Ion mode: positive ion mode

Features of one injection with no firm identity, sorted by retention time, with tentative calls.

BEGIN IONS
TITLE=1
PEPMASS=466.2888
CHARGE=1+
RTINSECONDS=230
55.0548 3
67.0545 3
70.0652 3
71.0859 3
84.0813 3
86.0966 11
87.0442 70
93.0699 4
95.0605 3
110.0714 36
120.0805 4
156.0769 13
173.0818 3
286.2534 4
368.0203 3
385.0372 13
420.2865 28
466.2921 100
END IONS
Fragments with one fitting formula: 156.0769 C6H10N3O2+, 120.0805 C8H10N+, 110.0714 C5H8N3+, 93.0699 C7H9+, 87.0442 C4H7O2+, 86.0966 C5H12N+. Formula candidates: C24H40N3O6+ (score 0.18, explains 84%). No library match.

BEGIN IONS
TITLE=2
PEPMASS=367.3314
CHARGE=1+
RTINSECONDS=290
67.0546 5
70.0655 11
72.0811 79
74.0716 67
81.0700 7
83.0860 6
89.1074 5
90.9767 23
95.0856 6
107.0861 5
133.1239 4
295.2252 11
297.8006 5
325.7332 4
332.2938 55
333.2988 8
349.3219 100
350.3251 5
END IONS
Tentatively the lipid FA 18:2;O amide of putrescine (C22H42N2O2, [M+H]+). (p = 0.76).
Annotated peaks: 349.3219 = C22H41N2O+ loss of H2O | 332.2938 = C22H38NO+ loss of H2O + NH3 | 107.0861 = C8H11+ | 95.0856 = C7H11+ | 89.1074 = C4H13N2+ | 83.0860 = C6H11+ | 81.0700 = C6H9+ | 72.0811 = C4H10N+ | 70.0655 = C4H8N+ | 67.0546 = C5H7+

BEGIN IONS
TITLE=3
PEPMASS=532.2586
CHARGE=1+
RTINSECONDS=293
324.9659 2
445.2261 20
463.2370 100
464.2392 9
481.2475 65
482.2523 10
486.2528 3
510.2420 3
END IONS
No formula scored well. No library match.

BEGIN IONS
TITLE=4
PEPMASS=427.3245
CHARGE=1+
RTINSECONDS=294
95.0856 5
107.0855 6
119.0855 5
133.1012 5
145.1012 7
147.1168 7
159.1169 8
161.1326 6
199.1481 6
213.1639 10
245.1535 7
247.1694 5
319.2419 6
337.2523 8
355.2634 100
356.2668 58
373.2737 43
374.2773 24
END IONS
Likely cholic acid, CC(CCC(=O)O)C1CCC2C3C(O)CC4CC(O)CCC4(C)C3CC(O)C12C or a close isomer (C24H40O5, [M+NH4]+). Class: Steroids and steroid derivatives. The selected precursor is its M+1 isotope peak. (p = 0.85)

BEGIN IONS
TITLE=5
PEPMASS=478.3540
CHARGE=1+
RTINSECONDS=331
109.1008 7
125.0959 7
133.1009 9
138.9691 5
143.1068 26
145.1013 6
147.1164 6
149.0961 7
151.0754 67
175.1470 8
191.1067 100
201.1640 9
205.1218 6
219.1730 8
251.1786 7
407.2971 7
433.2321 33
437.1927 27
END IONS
Likely formula C28H44O5 ([M+NH4]+, ion C28H48NO5+). (p = 0.82).
Annotated peaks: 251.1786 = C19H23+ | 205.1218 = C13H17O2+ | 201.1640 = C15H21+ | 191.1067 = C12H15O2+ | 151.0754 = C9H11O2+ | 149.0961 = C10H13O+ | 147.1164 = C11H15+ | 145.1013 = C11H13+ | 143.1068 = C8H15O2+ | 133.1009 = C10H13+ | 125.0959 = C8H13O+ | 109.1008 = C8H13+

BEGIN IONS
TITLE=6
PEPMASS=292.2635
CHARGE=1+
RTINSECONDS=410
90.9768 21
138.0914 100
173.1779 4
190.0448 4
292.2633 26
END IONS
Likely formula C19H33NO ([M+H]+, ion C19H34NO+). (p = 0.85).
Annotated peaks: 292.2633 = C19H34NO+ (precursor) | 138.0914 = C8H12NO+
